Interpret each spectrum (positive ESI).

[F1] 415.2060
top (50-100%): 119.086 [C9H11+]. mid (5-20%): 107.084 / 91.057 / 120.090 / 135.081 [C9H11O+] / 117.069 / 186.924 / 238.896 / 104.062 / 237.959.
-> Best ion formula, uncertain: C22H32NaO6+. RT 311 s.

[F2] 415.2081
top (50-100%): 133.065 [C9H9O+]. high (20-50%): 119.085 [C9H11+]. mid (5-20%): 107.084 / 101.997 / 79.918 / 113.057 [C4H10NaO2+] / 135.076 [C7H12NaO+] / 152.959 / 359.121 / 151.072 [C7H12NaO2+].
-> Likely formula C22H32O6 ([M+Na]+, ion C22H32NaO6+). A better scan would help confirm this. RT 327 s.
Structure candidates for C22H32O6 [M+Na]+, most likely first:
- CC(=O)OCC(=CC(=O)O)CCC1C(C=O)=CC(O)C2C(C)(C)CCCC12C, p=0.24
- not listed, p=0.76

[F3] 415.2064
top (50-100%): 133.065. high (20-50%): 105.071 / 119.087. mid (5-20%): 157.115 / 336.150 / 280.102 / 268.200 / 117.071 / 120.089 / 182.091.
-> Best ion formula, uncertain: C26H27N2O3+. A better scan would help confirm this. Some main peaks are unassigned, so the spectrum may be mixed. RT 330 s.

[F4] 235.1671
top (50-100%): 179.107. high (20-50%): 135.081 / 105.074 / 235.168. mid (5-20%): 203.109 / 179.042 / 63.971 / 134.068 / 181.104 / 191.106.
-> Best ion formula, uncertain: C15H23O2+. Some main peaks are unassigned, so the spectrum may be mixed. RT 348 s.

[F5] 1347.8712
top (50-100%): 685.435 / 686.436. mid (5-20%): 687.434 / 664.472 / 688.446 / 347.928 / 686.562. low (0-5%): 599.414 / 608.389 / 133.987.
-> Best ion formula, uncertain: C84H126NaO8P2+. Another ion of the same compound would help confirm this. Some main peaks are unassigned, so the spectrum may be mixed. RT 423 s.

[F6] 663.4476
top (50-100%): 439.201 [C26H32O4P+] / 383.138 [C22H24O4P+] / 495.264 [C30H40O4P+ loss of C12H24] / 551.326 [C34H48O4P+ loss of C8H16]. high (20-50%): 496.265 / 327.077 / 552.338. mid (5-20%): 440.203 / 307.111 / 384.141.
-> [M+H]+ of C42H63O4P, probably Tris(2,4-di-tert-butylphenyl)phosphate, CC(C)(C)c1ccc(OP(=O)(Oc2ccc(C(C)(C)C)cc2C(C)(C)C)Oc2ccc(C(C)(C)C)cc2C(C)(C)C)c(C(C)(C)C)c1. RT 424 s.
Structure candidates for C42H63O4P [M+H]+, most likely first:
- Tris(2,4-di-tert-butylphenyl)phosphate, CC(C)(C)c1ccc(OP(=O)(Oc2ccc(C(C)(C)C)cc2C(C)(C)C)Oc2ccc(C(C)(C)C)cc2C(C)(C)C)c(C(C)(C)C)c1, p=0.79
- not listed, p=0.21

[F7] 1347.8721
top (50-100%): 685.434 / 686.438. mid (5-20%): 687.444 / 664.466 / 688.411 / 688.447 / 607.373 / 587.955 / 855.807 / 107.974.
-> Best ion formula, uncertain: C84H126NaO8P2+. Another ion of the same compound would help confirm this. Some main peaks are unassigned, so the spectrum may be mixed. RT 424 s.

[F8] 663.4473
top (50-100%): 439.200 [C26H32O4P+] / 495.262 [C30H40O4P+ loss of C12H24] / 383.137 [C22H24O4P+]. high (20-50%): 551.323 [C34H48O4P+ loss of C8H16] / 440.206 / 327.075 [C18H16O4P+] / 496.268 / 552.325. mid (5-20%): 607.405 / 328.077.
-> [M+H]+ of C42H63O4P, probably Tris(2,4-di-tert-butylphenyl)phosphate, CC(C)(C)c1ccc(OP(=O)(Oc2ccc(C(C)(C)C)cc2C(C)(C)C)Oc2ccc(C(C)(C)C)cc2C(C)(C)C)c(C(C)(C)C)c1. RT 426 s.
Structure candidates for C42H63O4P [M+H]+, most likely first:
- Tris(2,4-di-tert-butylphenyl)phosphate, CC(C)(C)c1ccc(OP(=O)(Oc2ccc(C(C)(C)C)cc2C(C)(C)C)Oc2ccc(C(C)(C)C)cc2C(C)(C)C)c(C(C)(C)C)c1, p=0.78
- not listed, p=0.22

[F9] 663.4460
top (50-100%): 495.266 [C30H40O4P+ loss of C12H24] / 439.201 [C26H32O4P+] / 551.326 [C34H48O4P+ loss of C8H16] / 383.139 [C22H24O4P+]. high (20-50%): 496.269 / 327.077 / 440.209 / 607.391 [C38H56O4P+ loss of C4H8]. mid (5-20%): 552.331 / 384.143.
-> [M+H]+ of C42H63O4P, probably Tris(2,4-di-tert-butylphenyl)phosphate, CC(C)(C)c1ccc(OP(=O)(Oc2ccc(C(C)(C)C)cc2C(C)(C)C)Oc2ccc(C(C)(C)C)cc2C(C)(C)C)c(C(C)(C)C)c1. Likely class: Organic phosphoric acids and derivatives. RT 427 s.
Structure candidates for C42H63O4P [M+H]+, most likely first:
- Tris(2,4-di-tert-butylphenyl)phosphate, CC(C)(C)c1ccc(OP(=O)(Oc2ccc(C(C)(C)C)cc2C(C)(C)C)Oc2ccc(C(C)(C)C)cc2C(C)(C)C)c(C(C)(C)C)c1, p=0.79
- not listed, p=0.21

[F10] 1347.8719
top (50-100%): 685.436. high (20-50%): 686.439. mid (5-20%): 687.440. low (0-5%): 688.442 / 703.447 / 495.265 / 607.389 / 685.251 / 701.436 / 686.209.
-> Ion formula C84H126NaO8P2+; adduct and structure open. Another ion of the same compound would help confirm this. Some main peaks are unassigned, so the spectrum may be mixed. RT 433 s.

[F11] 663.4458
top (50-100%): 495.264 [C30H40O4P+ loss of C12H24]. high (20-50%): 439.200 [C26H32O4P+] / 551.326 [C34H48O4P+ loss of C8H16] / 383.140 [C22H24O4P+] / 496.266 / 552.330 / 327.076. mid (5-20%): 440.205 / 607.391 [C38H56O4P+ loss of C4H8] / 608.394.
-> [M+H]+ of C42H63O4P, probably Tris(2,4-di-tert-butylphenyl)phosphate, CC(C)(C)c1ccc(OP(=O)(Oc2ccc(C(C)(C)C)cc2C(C)(C)C)Oc2ccc(C(C)(C)C)cc2C(C)(C)C)c(C(C)(C)C)c1. RT 439 s.
Structure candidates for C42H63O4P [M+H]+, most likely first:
- Tris(2,4-di-tert-butylphenyl)phosphate, CC(C)(C)c1ccc(OP(=O)(Oc2ccc(C(C)(C)C)cc2C(C)(C)C)Oc2ccc(C(C)(C)C)cc2C(C)(C)C)c(C(C)(C)C)c1, p=0.82
- not listed, p=0.18

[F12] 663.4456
top (50-100%): 495.264 [C30H40O4P+ loss of C12H24] / 439.204 [C26H32O4P+] / 383.139 [C22H24O4P+] / 551.327 [C34H48O4P+ loss of C8H16]. high (20-50%): 327.077 / 496.267 / 552.332. mid (5-20%): 440.204 / 384.140 / 607.389 [C38H56O4P+ loss of C4H8].
-> [M+H]+ of C42H63O4P, probably Tris(2,4-di-tert-butylphenyl)phosphate, CC(C)(C)c1ccc(OP(=O)(Oc2ccc(C(C)(C)C)cc2C(C)(C)C)Oc2ccc(C(C)(C)C)cc2C(C)(C)C)c(C(C)(C)C)c1. RT 440 s.
Structure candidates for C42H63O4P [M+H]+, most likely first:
- Tris(2,4-di-tert-butylphenyl)phosphate, CC(C)(C)c1ccc(OP(=O)(Oc2ccc(C(C)(C)C)cc2C(C)(C)C)Oc2ccc(C(C)(C)C)cc2C(C)(C)C)c(C(C)(C)C)c1, p=0.82
- not listed, p=0.18

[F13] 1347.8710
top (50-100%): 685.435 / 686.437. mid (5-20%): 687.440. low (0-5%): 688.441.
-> Best ion formula, uncertain: C84H126NaO8P2+. Another ion of the same compound would help confirm this. Some main peaks are unassigned, so the spectrum may be mixed. RT 440 s.

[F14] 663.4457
top (50-100%): 495.263 [C30H40O4P+ loss of C12H24]. high (20-50%): 439.201 [C26H32O4P+] / 551.327 [C34H48O4P+ loss of C8H16] / 383.138 [C22H24O4P+] / 496.265 / 327.079. mid (5-20%): 440.206 / 552.329 / 607.389 [C38H56O4P+ loss of C4H8] / 384.144.
-> [M+H]+ of C42H63O4P, probably Tris(2,4-di-tert-butylphenyl)phosphate, CC(C)(C)c1ccc(OP(=O)(Oc2ccc(C(C)(C)C)cc2C(C)(C)C)Oc2ccc(C(C)(C)C)cc2C(C)(C)C)c(C(C)(C)C)c1. RT 442 s.
Structure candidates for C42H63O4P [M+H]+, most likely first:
- Tris(2,4-di-tert-butylphenyl)phosphate, CC(C)(C)c1ccc(OP(=O)(Oc2ccc(C(C)(C)C)cc2C(C)(C)C)Oc2ccc(C(C)(C)C)cc2C(C)(C)C)c(C(C)(C)C)c1, p=0.82
- not listed, p=0.18

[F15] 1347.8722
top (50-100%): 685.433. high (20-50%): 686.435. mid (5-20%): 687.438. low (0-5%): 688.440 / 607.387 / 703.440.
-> Best ion formula, uncertain: C84H126NaO8P2+. Another ion of the same compound would help confirm this. Some main peaks are unassigned, so the spectrum may be mixed. RT 444 s.

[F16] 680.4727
top (50-100%): 495.264 [C30H40O4P+ loss of C12H27N] / 439.202 [C26H32O4P+] / 551.325 [C34H48O4P+ loss of C8H19N] / 607.387 [C38H56O4P+ loss of C4H11N]. high (20-50%): 383.144 / 496.270 / 440.210 / 552.330. mid (5-20%): 327.078 / 608.399.
-> [M+NH4]+ of C42H63O4P, probably Tris(2,4-di-tert-butylphenyl)phosphate, CC(C)(C)c1ccc(OP(=O)(Oc2ccc(C(C)(C)C)cc2C(C)(C)C)Oc2ccc(C(C)(C)C)cc2C(C)(C)C)c(C(C)(C)C)c1. RT 447 s.
Structure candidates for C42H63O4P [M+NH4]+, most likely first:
- Tris(2,4-di-tert-butylphenyl)phosphate, CC(C)(C)c1ccc(OP(=O)(Oc2ccc(C(C)(C)C)cc2C(C)(C)C)Oc2ccc(C(C)(C)C)cc2C(C)(C)C)c(C(C)(C)C)c1, p=0.83
- not listed, p=0.17

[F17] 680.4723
top (50-100%): 495.263 [C30H40O4P+ loss of C12H27N] / 551.327 [C34H48O4P+ loss of C8H19N]. high (20-50%): 439.204 [C26H32O4P+] / 607.388 [C38H56O4P+ loss of C4H11N] / 496.267. mid (5-20%): 383.139 [C22H24O4P+] / 440.206 / 552.326 [C33H47NO4P+ loss of C9H20] / 327.077 / 608.390.
-> [M+NH4]+ of C42H63O4P, probably Tris(2,4-di-tert-butylphenyl)phosphate, CC(C)(C)c1ccc(OP(=O)(Oc2ccc(C(C)(C)C)cc2C(C)(C)C)Oc2ccc(C(C)(C)C)cc2C(C)(C)C)c(C(C)(C)C)c1. RT 449 s.
Structure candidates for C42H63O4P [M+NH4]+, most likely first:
- Tris(2,4-di-tert-butylphenyl)phosphate, CC(C)(C)c1ccc(OP(=O)(Oc2ccc(C(C)(C)C)cc2C(C)(C)C)Oc2ccc(C(C)(C)C)cc2C(C)(C)C)c(C(C)(C)C)c1, p=0.83
- not listed, p=0.17

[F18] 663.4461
top (50-100%): 495.266 [C30H40O4P+ loss of C12H24] / 439.203 [C26H32O4P+] / 551.328 [C34H48O4P+ loss of C8H16]. high (20-50%): 383.141 [C22H24O4P+] / 496.267 / 327.076. mid (5-20%): 552.327 / 440.205 / 384.143 / 607.391 [C38H56O4P+ loss of C4H8].
-> [M+H]+ of C42H63O4P, probably Tris(2,4-di-tert-butylphenyl)phosphate, CC(C)(C)c1ccc(OP(=O)(Oc2ccc(C(C)(C)C)cc2C(C)(C)C)Oc2ccc(C(C)(C)C)cc2C(C)(C)C)c(C(C)(C)C)c1. RT 454 s.
Structure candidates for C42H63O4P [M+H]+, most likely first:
- Tris(2,4-di-tert-butylphenyl)phosphate, CC(C)(C)c1ccc(OP(=O)(Oc2ccc(C(C)(C)C)cc2C(C)(C)C)Oc2ccc(C(C)(C)C)cc2C(C)(C)C)c(C(C)(C)C)c1, p=0.83
- not listed, p=0.17

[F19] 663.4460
top (50-100%): 495.264 [C30H40O4P+ loss of C12H24] / 439.204 [C26H32O4P+] / 551.327 [C34H48O4P+ loss of C8H16] / 383.140 [C22H24O4P+]. high (20-50%): 496.266 / 327.078 / 552.327. mid (5-20%): 607.393 [C38H56O4P+ loss of C4H8] / 440.206 / 608.393.
-> [M+H]+ of C42H63O4P, probably Tris(2,4-di-tert-butylphenyl)phosphate, CC(C)(C)c1ccc(OP(=O)(Oc2ccc(C(C)(C)C)cc2C(C)(C)C)Oc2ccc(C(C)(C)C)cc2C(C)(C)C)c(C(C)(C)C)c1. RT 456 s.
Structure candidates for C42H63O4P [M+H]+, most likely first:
- Tris(2,4-di-tert-butylphenyl)phosphate, CC(C)(C)c1ccc(OP(=O)(Oc2ccc(C(C)(C)C)cc2C(C)(C)C)Oc2ccc(C(C)(C)C)cc2C(C)(C)C)c(C(C)(C)C)c1, p=0.83
- not listed, p=0.17

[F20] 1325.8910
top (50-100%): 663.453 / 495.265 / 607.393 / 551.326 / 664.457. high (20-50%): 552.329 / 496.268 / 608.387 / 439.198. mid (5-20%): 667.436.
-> Best ion formula, uncertain: C84H127O8P2+. Another ion of the same compound would help confirm this. Some main peaks are unassigned, so the spectrum may be mixed. RT 457 s.

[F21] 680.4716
top (50-100%): 495.266 [C30H40O4P+ loss of C12H27N] / 439.204 [C26H32O4P+]. high (20-50%): 551.327 [C34H48O4P+ loss of C8H19N] / 383.142 [C22H24O4P+] / 496.270 / 607.396 [C38H56O4P+ loss of C4H11N] / 440.206 / 552.332. mid (5-20%): 384.148 / 608.394.
-> [M+NH4]+ of C42H63O4P, probably Tris(2,4-di-tert-butylphenyl)phosphate, CC(C)(C)c1ccc(OP(=O)(Oc2ccc(C(C)(C)C)cc2C(C)(C)C)Oc2ccc(C(C)(C)C)cc2C(C)(C)C)c(C(C)(C)C)c1. RT 464 s.
Structure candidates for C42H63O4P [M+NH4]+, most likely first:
- Tris(2,4-di-tert-butylphenyl)phosphate, CC(C)(C)c1ccc(OP(=O)(Oc2ccc(C(C)(C)C)cc2C(C)(C)C)Oc2ccc(C(C)(C)C)cc2C(C)(C)C)c(C(C)(C)C)c1, p=0.83
- not listed, p=0.17

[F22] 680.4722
top (50-100%): 495.265 [C30H40O4P+ loss of C12H27N] / 439.203 [C26H32O4P+]. high (20-50%): 551.327 [C34H48O4P+ loss of C8H19N] / 383.140 [C22H24O4P+] / 496.269 / 440.206 / 552.329 / 607.390 [C38H56O4P+ loss of C4H11N]. mid (5-20%): 608.392 / 384.146.
-> [M+NH4]+ of C42H63O4P, probably Tris(2,4-di-tert-butylphenyl)phosphate, CC(C)(C)c1ccc(OP(=O)(Oc2ccc(C(C)(C)C)cc2C(C)(C)C)Oc2ccc(C(C)(C)C)cc2C(C)(C)C)c(C(C)(C)C)c1. RT 466 s.
Structure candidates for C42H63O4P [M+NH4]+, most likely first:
- Tris(2,4-di-tert-butylphenyl)phosphate, CC(C)(C)c1ccc(OP(=O)(Oc2ccc(C(C)(C)C)cc2C(C)(C)C)Oc2ccc(C(C)(C)C)cc2C(C)(C)C)c(C(C)(C)C)c1, p=0.83
- not listed, p=0.17

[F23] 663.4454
top (50-100%): 495.264 [C30H40O4P+ loss of C12H24] / 439.200 [C26H32O4P+]. high (20-50%): 496.268 / 383.140 [C22H24O4P+] / 551.327 [C34H48O4P+ loss of C8H16] / 327.076 / 440.203. mid (5-20%): 552.327 / 384.146 / 607.403.
-> [M+H]+ of C42H63O4P, probably Tris(2,4-di-tert-butylphenyl)phosphate, CC(C)(C)c1ccc(OP(=O)(Oc2ccc(C(C)(C)C)cc2C(C)(C)C)Oc2ccc(C(C)(C)C)cc2C(C)(C)C)c(C(C)(C)C)c1. Likely class: Organic phosphoric acids and derivatives. RT 473 s.
Structure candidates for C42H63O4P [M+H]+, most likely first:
- Tris(2,4-di-tert-butylphenyl)phosphate, CC(C)(C)c1ccc(OP(=O)(Oc2ccc(C(C)(C)C)cc2C(C)(C)C)Oc2ccc(C(C)(C)C)cc2C(C)(C)C)c(C(C)(C)C)c1, p=0.78
- not listed, p=0.22

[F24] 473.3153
top (50-100%): 361.193 [C21H30O3P+ loss of C8H16] / 249.066 / 305.130 [C17H22O3P+ loss of C12H24]. high (20-50%): 362.194. mid (5-20%): 306.137 / 250.068 / 417.252 [C25H38O3P+ loss of C4H8] / 471.316 / 251.044 / 209.881.
-> Best ion formula, uncertain: C29H46O3P+. A better scan would help confirm this. RT 478 s.
Structure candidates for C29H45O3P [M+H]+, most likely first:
- CC(C)(C)c1ccc(OP(C)(=O)Oc2ccc(C(C)(C)C)cc2C(C)(C)C)c(C(C)(C)C)c1, p=0.16
- bis(2,4-ditert-butylphenyl) methyl phosphite, COP(Oc1ccc(C(C)(C)C)cc1C(C)(C)C)Oc1ccc(C(C)(C)C)cc1C(C)(C)C, p=0.09
- Cc1cc(C(C)(C)C)c(OP(O)Oc2ccc(C(C)(C)C)cc2C(C)(C)C)c(C(C)(C)C)c1, p=0.07
- not listed, p=0.68

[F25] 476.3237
top (50-100%): 347.177 [C20H28O3P+ loss of C8H19N] / 235.052 / 291.115 [C16H20O3P+ loss of C12H27N]. high (20-50%): 348.179. mid (5-20%): 292.120 / 236.055 / 403.234 / 147.116 [C11H15+] / 159.020 [C6H8O3P+] / 404.238 [C23H35NO3P+ loss of C5H12].
-> Tentatively bis(2,4-ditert-butylphenyl) hydrogen phosphite, CC(C)(C)c1ccc(OP(O)Oc2ccc(C(C)(C)C)cc2C(C)(C)C)c(C(C)(C)C)c1 (C28H43O3P, [M+NH4]+). Likely class: Benzene and substituted derivatives. RT 483 s.
Structure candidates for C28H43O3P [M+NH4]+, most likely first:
- bis(2,4-ditert-butylphenyl) hydrogen phosphite, CC(C)(C)c1ccc(OP(O)Oc2ccc(C(C)(C)C)cc2C(C)(C)C)c(C(C)(C)C)c1, p=0.56
- not listed, p=0.44

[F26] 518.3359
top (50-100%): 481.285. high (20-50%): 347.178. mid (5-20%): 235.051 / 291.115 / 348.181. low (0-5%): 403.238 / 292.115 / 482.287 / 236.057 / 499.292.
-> Best ion formula, uncertain: C30H49NO4P+. A better scan would help confirm this. Some main peaks are unassigned, so the spectrum may be mixed. RT 483 s.

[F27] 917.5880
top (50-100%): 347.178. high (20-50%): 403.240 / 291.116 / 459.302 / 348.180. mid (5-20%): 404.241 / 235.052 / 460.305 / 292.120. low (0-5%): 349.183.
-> Best ion formula, uncertain: C56H87O6P2+. RT 484 s.
Structure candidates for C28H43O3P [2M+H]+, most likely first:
- bis(2,4-ditert-butylphenyl) hydrogen phosphite, CC(C)(C)c1ccc(OP(O)Oc2ccc(C(C)(C)C)cc2C(C)(C)C)c(C(C)(C)C)c1, p=0.30
- not listed, p=0.70

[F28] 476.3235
top (50-100%): 235.052 / 347.177 [C20H28O3P+ loss of C8H19N] / 291.114 [C16H20O3P+ loss of C12H27N]. high (20-50%): 348.180. mid (5-20%): 292.118 / 147.116 [C11H15+] / 236.054 / 95.050 / 349.183 / 159.020 [C6H8O3P+].
-> Tentatively bis(2,4-ditert-butylphenyl) hydrogen phosphite, CC(C)(C)c1ccc(OP(O)Oc2ccc(C(C)(C)C)cc2C(C)(C)C)c(C(C)(C)C)c1 (C28H43O3P, [M+NH4]+). RT 485 s.
Structure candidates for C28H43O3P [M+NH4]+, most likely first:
- bis(2,4-ditert-butylphenyl) hydrogen phosphite, CC(C)(C)c1ccc(OP(O)Oc2ccc(C(C)(C)C)cc2C(C)(C)C)c(C(C)(C)C)c1, p=0.55
- not listed, p=0.45

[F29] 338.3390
top (50-100%): 135.118 [C10H15+] / 114.092 [C6H12NO+] / 107.087 / 121.100 [C9H13+] / 111.084 / 149.132 [C11H17+ loss of C11H27NO]. high (20-50%): 109.101 [C8H13+] / 111.118 [C8H15+] / 296.332 [C20H42N+ loss of C2H2O] / 100.075 [C5H10NO+].
-> Best ion formula, uncertain: C22H44NO+. A better scan would help confirm this. RT 490 s.

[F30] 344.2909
top (50-100%): 344.294 [C23H38NO+ precursor] / 328.262 [C22H34NO+ loss of CH4]. high (20-50%): 329.269. mid (5-20%): 314.246 [C21H32NO+ loss of C2H6] / 230.153 [C15H20NO+ loss of C8H18] / 315.250 / 245.175 / 246.185 [C16H24NO+ loss of C7H14] / 258.184 [C17H24NO+ loss of C6H14]. low (0-5%): 202.122 [C13H16NO+ loss of C10H22].
-> Best ion formula, uncertain: C23H38NO+. RT 506 s.

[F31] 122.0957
top (50-100%): 106.065 [C7H8N+ loss of CH4] / 107.073. high (20-50%): 122.095 [C8H12N+ precursor] / 108.073 / 53.031. mid (5-20%): 94.067 / 108.096 / 120.084 / 118.082 / 60.912.
-> Tentatively N,N-Dimethylaniline, CN(C)c1ccccc1 (C8H11N, [M+H]+). RT 506 s.
Structure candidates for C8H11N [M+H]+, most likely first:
- N,N-Dimethylaniline, CN(C)c1ccccc1, p=0.57
- 2,4,6-Trimethylpyridine, Cc1cc(C)nc(C)c1, p=0.05
- not listed, p=0.38

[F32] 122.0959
top (50-100%): 106.067 [C7H8N+ loss of CH4] / 107.073. high (20-50%): 94.984 / 108.074 / 92.055 / 120.081. mid (5-20%): 81.117 / 92.114 / 113.062.
-> Tentatively N,N-Dimethylaniline, CN(C)c1ccccc1 (C8H11N, [M+H]+). A better scan would help confirm this. RT 509 s.
Structure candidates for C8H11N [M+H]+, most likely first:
- N,N-Dimethylaniline, CN(C)c1ccccc1, p=0.60
- not listed, p=0.40

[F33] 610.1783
top (50-100%): 221.087 / 266.997 [C7H7O11+] / 355.067. high (20-50%): 94.066 [C6H8N+] / 285.011 / 222.088 / 415.041 / 149.048 / 286.017 [C10H8NO9+] / 267.999.
-> Best ion formula, uncertain: C27H32NO15+. A better scan would help confirm this. RT 510 s.

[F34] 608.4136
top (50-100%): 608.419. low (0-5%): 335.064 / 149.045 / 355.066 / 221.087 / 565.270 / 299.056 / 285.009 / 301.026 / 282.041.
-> Likely siloxane background ion. A better scan would help confirm this. RT 520 s.

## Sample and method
Mass spectrometer: maXis
Run type: standard
Dose: 10 µM
Extract: methanol
Title: NIH Pharmacologically Active Library
MassIVE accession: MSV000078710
